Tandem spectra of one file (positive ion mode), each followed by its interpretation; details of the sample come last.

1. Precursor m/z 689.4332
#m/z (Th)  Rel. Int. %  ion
110.072  18  C5H8N3+
178.134  6  C10H16N3+
183.149  12  C10H19N2O+
211.144  10  C11H19N2O2+
213.123  4
223.156  38
229.155  100  C11H21N2O3+
230.158  12
244.130  5
251.150  46
252.153  6
263.138  14
326.206  7
439.291  19
461.285  13
689.434  24  C34H57N8O7+ precursor
Call: Likely formula C34H56N8O7 ([M+H]+, ion C34H57N8O7+). (p = 0.96). tR 3.8 min.
Candidates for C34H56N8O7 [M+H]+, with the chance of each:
  CC(C)CC(NC(=O)C1CCCN1C(=O)C(CC(C)C)NC(=O)C1CCCN1C(=O)C(CC(C)C)NC(=O)C(N)Cc1cnc[nH]1)C(=O)O, p=0.28
  none of these, p=0.72

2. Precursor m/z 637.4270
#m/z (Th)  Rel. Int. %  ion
169.134  28  C9H17N2O+
185.165  12  C10H21N2O+
197.128  18  C10H17N2O2+
213.160  20  C11H21N2O2+
229.155  100  C11H21N2O3+
230.158  12
310.212  18  C16H28N3O3+
409.281  6
425.275  8
Call: Likely formula C32H56N6O7 ([M+H]+, ion C32H57N6O7+). (p = 0.84). tR 3.9 min.

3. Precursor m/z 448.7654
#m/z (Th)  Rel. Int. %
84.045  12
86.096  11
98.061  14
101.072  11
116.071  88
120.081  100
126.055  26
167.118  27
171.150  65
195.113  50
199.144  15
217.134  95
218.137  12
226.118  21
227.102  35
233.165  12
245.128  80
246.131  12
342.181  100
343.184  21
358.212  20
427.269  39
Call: Fragments with one fitting formula: 116.071 C5H10NO2+, 101.072 C4H9N2O+, 86.096 C5H12N+. tR 3.9 min.

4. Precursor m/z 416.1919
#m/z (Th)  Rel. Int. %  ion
116.071  9  C5H10NO2+
120.081  6  C8H10N+
154.159  4  C10H20N+
155.081  22  C7H11N2O2+
160.050  16  C8H6N3O+
178.062  39  C8H8N3O2+
183.148  10
185.071  4  C11H9N2O+
188.046  43  C9H6N3O2+
206.057  67  C9H8N3O3+
207.059  8
217.070  4
217.133  13  C13H17N2O+ (C7H9N3O4 lost)
224.116  7
229.154  17  C11H21N2O3+ (C9H5N3O2 lost)
245.128  5  C14H17N2O2+ (C6H9N3O3 lost)
252.134  4  C12H18N3O3+ (C8H8N2O2 lost)
255.123  4
273.134  100  C14H17N4O2+ (C6H9NO3 lost)
274.139  11
337.222  6
399.201  7
Call: Likely formula C20H25N5O5 ([M+H]+, ion C20H26N5O5+). Class: Carboxylic acids and derivatives. (p = 0.87). tR 4.1 min.

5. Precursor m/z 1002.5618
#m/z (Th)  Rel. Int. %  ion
136.076  5  C8H10NO+
213.160  6
217.132  8  C13H17N2O+
229.155  23
230.157  5
245.128  7
286.175  8
376.221  7
383.228  100
384.230  21
399.203  7
408.191  5
473.275  6
530.297  5
592.346  4
620.342  9
627.348  50
628.352  17
790.410  15
791.414  7
1002.562  47  C52H76N9O11+ precursor
Call: Likely formula C52H75N9O11 ([M+H]+, ion C52H76N9O11+). (p = 0.88). tR 4.3 min.

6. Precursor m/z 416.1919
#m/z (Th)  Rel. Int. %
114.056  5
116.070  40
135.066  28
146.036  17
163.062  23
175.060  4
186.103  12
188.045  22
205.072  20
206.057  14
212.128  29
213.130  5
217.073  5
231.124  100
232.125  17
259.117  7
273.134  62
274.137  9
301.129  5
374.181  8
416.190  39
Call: Fragments with one fitting formula: 116.070 C5H10NO2+, 114.056 C5H8NO2+. Candidate ion formulas, none certain: C19H30NO9+, score 0.38. tR 4.4 min.

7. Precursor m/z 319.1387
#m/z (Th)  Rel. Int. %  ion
81.046  15  C4H5N2+
84.082  9  C5H10N+
105.031  11  C2H5N2O3+
106.065  11  C7H8N+
108.056  25  C5H6N3+
118.040  11  C6H4N3+
120.079  13
135.065  9
145.052  11  C7H5N4+ (C8H14O4 lost)
146.035  60  C7H4N3O+ (C8H15NO3 lost)
160.111  12  C11H14N+ (C4H5N3O4 lost)
163.061  58  C7H7N4O+ (C8H12O3 lost)
164.046  17  C7H6N3O2+ (C8H13NO2 lost)
174.092  9  C11H12NO+ (C4H7N3O3 lost)
175.060  10  C8H7N4O+ (C7H12O3 lost)
186.098  15
231.123  71  C12H15N4O+ (C3H4O3 lost)
232.124  13
233.138  24  C12H17N4O+ (C3H2O3 lost)
277.128  100  C13H17N4O3+ (C2H2O lost)
278.130  25
319.139  20  C15H19N4O4+ precursor
Call: Likely formula C15H18N4O4 ([M+H]+, ion C15H19N4O4+). This scan alone may not settle the call. (p = 0.80). tR 4.4 min.

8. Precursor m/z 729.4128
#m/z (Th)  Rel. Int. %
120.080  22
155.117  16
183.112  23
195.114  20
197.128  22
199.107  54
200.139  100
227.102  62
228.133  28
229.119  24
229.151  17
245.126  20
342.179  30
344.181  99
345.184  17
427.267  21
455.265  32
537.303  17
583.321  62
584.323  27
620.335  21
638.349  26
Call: Precursor loses C3H9NO2 to 638.349. tR 4.5 min.

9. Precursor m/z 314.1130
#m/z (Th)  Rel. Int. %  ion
140.049  8  C10H6N+ (C6H10N2O4 lost)
167.060  100  C11H7N2+ (C5H9NO4 lost)
168.064  13
185.071  93  C11H9N2O+ (C5H7NO3 lost)
186.073  12
195.055  15  C12H7N2O+ (C4H9NO3 lost)
213.065  29  C12H9N2O2+ (C4H7NO2 lost)
214.068  5
250.096  15  C15H12N3O+ (CH2O2 + H2O lost)
268.108  20  C15H14N3O2+ (CH2O2 lost)
296.101  4  C16H14N3O3+ (H2O lost)
Call: Tentatively CC(O)C(NC(=O)c1cc2c(cn1)[nH]c1ccccc12)C(=O)O (C16H15N3O4, [M+H]+). (p = 0.61). tR 4.6 min.
Candidates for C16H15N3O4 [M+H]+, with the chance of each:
  CC(O)C(NC(=O)c1cc2c(cn1)[nH]c1ccccc12)C(=O)O, p=0.61
  CC(O)C(NC(=O)c1nccc2c1[nH]c1ccccc12)C(=O)O (in silico), p=0.04
  none of these, p=0.35

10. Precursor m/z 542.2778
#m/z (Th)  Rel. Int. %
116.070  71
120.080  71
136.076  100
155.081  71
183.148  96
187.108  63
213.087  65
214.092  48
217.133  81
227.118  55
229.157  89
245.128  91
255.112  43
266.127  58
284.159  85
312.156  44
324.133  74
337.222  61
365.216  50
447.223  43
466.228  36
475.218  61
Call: Fragments with one fitting formula: 116.070 C5H10NO2+. tR 4.7 min.

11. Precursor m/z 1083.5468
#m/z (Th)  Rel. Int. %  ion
187.107  7
211.145  9  C11H19N2O2+
245.126  9
261.125  7
312.151  7
326.206  9
337.222  20
365.217  18
399.201  6
447.221  8
475.217  7
577.300  11
610.340  7
676.361  9
719.337  14
720.335  7
752.392  6
839.424  12
840.426  6
1055.550  11
1056.557  6
1083.546  100  C55H75N10O13+ precursor
Call: Best ion formula, uncertain: C55H75N10O13+. (p = 0.51). tR 4.7 min.

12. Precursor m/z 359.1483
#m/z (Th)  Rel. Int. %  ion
91.054  100  C7H7+
92.057  17
101.061  21  C5H9O2+
107.051  17  C7H7O+
111.043  21  C6H7O2+
119.046  12
130.064  13
143.089  11
155.080  13
156.078  21
164.043  11
182.089  11
192.139  10
212.058  11
226.156  11
230.059  12
252.135  12
254.156  16
257.063  11
271.146  13
310.132  11
357.259  10
Call: Likely formula C20H22O6 ([M+H]+, ion C20H23O6+). This scan alone may not settle the call. (p = 0.88). tR 4.8 min.
Candidates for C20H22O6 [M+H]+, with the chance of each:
  OCC1OC(c2ccccc2)OC2C(CO)OC(c3ccccc3)OC12, p=0.29
  OCC(O)C1OC(c2ccccc2)OC2COC(c3ccccc3)OC21, p=0.22
  OC1C(OCc2ccccc2)OC2COC(c3ccccc3)OC2C1O, p=0.03
  none of these, p=0.46

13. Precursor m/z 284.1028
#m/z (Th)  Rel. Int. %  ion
140.050  10  C10H6N+ (C5H8N2O3 lost)
167.061  100  C11H7N2+ (C4H7NO3 lost)
168.063  11
185.071  66  C11H9N2O+ (C4H5NO2 lost)
186.073  8
195.055  8  C12H7N2O+ (C3H7NO2 lost)
213.065  15  C12H9N2O2+ (C3H5NO lost)
238.097  16  C14H12N3O+ (CH2O2 lost)
Call: Tentatively 2-(9H-pyrido[3,4-b]indole-3-carbonylamino)propanoic acid, CC(NC(=O)c1cc2c(cn1)[nH]c1ccccc12)C(=O)O (C15H13N3O3, [M+H]+). Class: Indoles and derivatives. (p = 0.51). tR 4.9 min.
Candidates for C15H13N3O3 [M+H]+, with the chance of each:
  2-(9H-pyrido[3,4-b]indole-3-carbonylamino)propanoic acid, CC(NC(=O)c1cc2c(cn1)[nH]c1ccccc12)C(=O)O, p=0.51
  CC(NC(=O)c1nccc2c1[nH]c1ccccc12)C(=O)O (in silico), p=0.08
  none of these, p=0.41

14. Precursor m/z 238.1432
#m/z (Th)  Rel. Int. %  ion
91.055  7  C7H7+ (C6H13NO3 lost)
94.066  4  C6H8N+ (C7H12O3 lost)
107.072  5
109.065  17  C7H9O+ (C6H11NO2 lost)
109.100  4  C8H13+ (C5H7NO3 lost)
119.085  9  C9H11+ (C4H9NO3 lost)
121.089  6
135.104  6
136.112  38  C9H14N+ (C4H6O3 lost)
137.097  8  C9H13O+ (C4H7NO2 lost)
148.075  31  C9H10NO+ (C4H10O2 lost)
149.081  6
150.088  5
150.128  9  C10H16N+ (C3H4O3 lost)
162.092  5  C10H12NO+ (C3H8O2 lost)
178.122  100  C11H16NO+ (C2H4O2 lost)
179.125  16
238.142  12  C13H20NO3+ precursor
Call: Likely formula C13H19NO3 ([M+H]+, ion C13H20NO3+). (p = 0.83). tR 5.0 min.

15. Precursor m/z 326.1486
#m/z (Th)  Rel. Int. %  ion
86.096  15  C5H12N+
129.104  10  C6H13N2O+ (C12H7NO2 lost)
138.999  9
147.069  9
157.111  11
165.099  9
167.060  92  C11H7N2+ (C7H13NO3 lost)
168.063  9
185.070  100  C11H9N2O+ (C7H11NO2 lost)
186.073  30
193.096  10  C10H13N2O2+ (C8H7NO lost)
195.055  22  C12H7N2O+ (C6H13NO2 lost)
195.103  8  C11H15O3+ (C7H5N3 lost)
213.062  28
231.903  9
253.118  11
276.114  9  C17H14N3O+ (CH6O2 lost)
277.086  9
281.143  17
282.101  40
310.094  26
319.108  8
Call: Likely formula C18H19N3O3 ([M+H]+, ion C18H20N3O3+). (p = 0.83). tR 5.0 min.

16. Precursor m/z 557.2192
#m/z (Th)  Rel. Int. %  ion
116.071  5
120.081  8
167.060  7
185.071  8
195.061  18  C8H12NaO4+
213.072  7
264.113  100
265.116  24
266.116  7
281.098  46
292.106  49
293.109  21
299.108  19
324.135  16
325.137  7
367.133  27  C16H24NaO8+ (C8H14O5 lost)
368.139  9
385.145  16  C16H26NaO9+ (C8H12O4 lost)
449.162  5
453.172  10
471.183  8
557.216  62  C24H38NaO13+ precursor
Call: Likely CC(O)CC(=O)OC(C)CC(=O)OC(C)CC(=O)OC(C)CC(=O)OC(C)CC(=O)OC(C)CC(=O)O (C24H38O13, [M+Na]+). Class: Carboxylic acids and derivatives. This scan alone may not settle the call. (p = 0.75). tR 5.0 min.
Candidates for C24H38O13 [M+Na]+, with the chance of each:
  CC(O)CC(=O)OC(C)CC(=O)OC(C)CC(=O)OC(C)CC(=O)OC(C)CC(=O)OC(C)CC(=O)O, p=0.75
  none of these, p=0.25

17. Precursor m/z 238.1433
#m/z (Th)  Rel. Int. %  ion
91.056  6  C7H7+ (C6H13NO3 lost)
107.074  4
108.080  6  C7H10N+ (C6H10O3 lost)
109.064  16  C7H9O+ (C6H11NO2 lost)
109.105  7
119.085  16  C9H11+ (C4H9NO3 lost)
121.089  9
136.112  46  C9H14N+ (C4H6O3 lost)
137.095  5  C9H13O+ (C4H7NO2 lost)
137.114  8
148.075  33  C9H10NO+ (C4H10O2 lost)
149.078  6
150.092  5  C9H12NO+ (C4H8O2 lost)
150.127  5  C10H16N+ (C3H4O3 lost)
162.091  7  C10H12NO+ (C3H8O2 lost)
178.123  100  C11H16NO+ (C2H4O2 lost)
179.125  17
238.143  11  C13H20NO3+ precursor
Call: Likely formula C13H19NO3 ([M+H]+, ion C13H20NO3+). (p = 0.82). tR 5.1 min.

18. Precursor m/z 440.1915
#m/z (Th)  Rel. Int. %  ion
167.060  10  C11H7N2+
185.071  15  C11H9N2O+
195.054  8  C12H7N2O+
213.066  18  C12H9N2O2+
224.080  5
266.127  9
280.144  100
281.146  22
308.138  10
Call: Likely formula C22H25N5O5 ([M+H]+, ion C22H26N5O5+). (p = 0.79). tR 5.1 min.
Candidates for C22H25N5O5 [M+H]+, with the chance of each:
  CC(C)CC(NC(=O)c1cc2c(cn1)[nH]c1ccccc12)C(=O)NC(CC(N)=O)C(=O)O (in silico), p=0.18
  none of these, p=0.82

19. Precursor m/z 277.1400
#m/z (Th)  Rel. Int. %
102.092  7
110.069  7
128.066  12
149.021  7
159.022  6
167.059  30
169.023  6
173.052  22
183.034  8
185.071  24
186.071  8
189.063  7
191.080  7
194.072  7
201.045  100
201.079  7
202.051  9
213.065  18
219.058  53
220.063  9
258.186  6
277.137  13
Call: Best ion formula, uncertain: C14H22NaO4+. Another ion of the same compound would help confirm this. Some main peaks are unassigned, so the spectrum may be mixed. tR 5.1 min.

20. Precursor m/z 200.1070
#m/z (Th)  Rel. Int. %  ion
80.050  6  C5H6N+ (C8H8O lost)
106.065  19  C7H8N+ (C6H6O lost)
107.073  13
108.044  20  C6H6NO+ (C7H8 lost)
109.053  100
110.055  10
185.084  6
200.107  17  C13H14NO+ precursor
Call: Tentatively 3-(4-methylanilino)phenol, Cc1ccc(Nc2cccc(O)c2)cc1 or a related isomer (C13H13NO, [M+H]+). Class: Benzene and substituted derivatives. (p = 0.51). tR 5.3 min.

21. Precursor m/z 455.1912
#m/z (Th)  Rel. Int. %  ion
167.061  8  C11H7N2+
185.070  21  C11H9N2O+
195.057  10  C12H7N2O+
212.081  17  C12H10N3O+
213.066  17  C12H9N2O2+
262.132  7  C17H16N3+ (C6H11NO6 lost)
280.144  100  C17H18N3O+ (C6H9NO5 lost)
281.146  15
296.102  18  C16H14N3O3+ (C7H13NO3 lost)
308.137  5
324.096  4  C17H14N3O4+ (C6H13NO2 lost)
Call: Best ion formula, uncertain: C23H27N4O6+. (p = 0.53). tR 5.3 min.

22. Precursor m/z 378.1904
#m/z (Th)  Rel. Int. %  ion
81.073  17
87.047  14
104.049  19  C7H6N+
106.065  22  C7H8N+
110.069  14
113.093  14
118.066  14  C8H8N+
120.081  34  C8H10N+
130.069  24
133.083  14
143.071  100  C7H11O3+
144.077  28
162.090  26  C10H12NO+
170.094  17
188.109  22  C12H14NO+ (C8H14O5 lost)
194.119  23  C11H16NO2+ (C9H12O4 lost)
205.131  20
248.129  24  C14H18NO3+ (C6H10O3 lost)
287.151  15  C14H23O6+ (C6H5N lost)
292.170  19
295.194  14
303.207  15
Call: Likely formula C20H27NO6 ([M+H]+, ion C20H28NO6+). (p = 0.72). tR 5.3 min.
Candidates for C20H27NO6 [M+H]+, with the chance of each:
  C=C(C)C(=O)OCC(O)CN(CC(O)COC(=O)C(=C)C)c1ccccc1, p=0.37
  none of these, p=0.63

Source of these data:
Source given for the study: environmental samples
MS platform: maXis
Preparation in this study: C18 reversed-phase UHPLC on a Bruker maXis Impact, positive polarity LC-MS/MS.
Study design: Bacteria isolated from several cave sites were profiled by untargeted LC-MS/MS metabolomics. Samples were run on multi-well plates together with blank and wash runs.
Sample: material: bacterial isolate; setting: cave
Dataset: Cave Bacteria Metabolic Profiling
MassIVE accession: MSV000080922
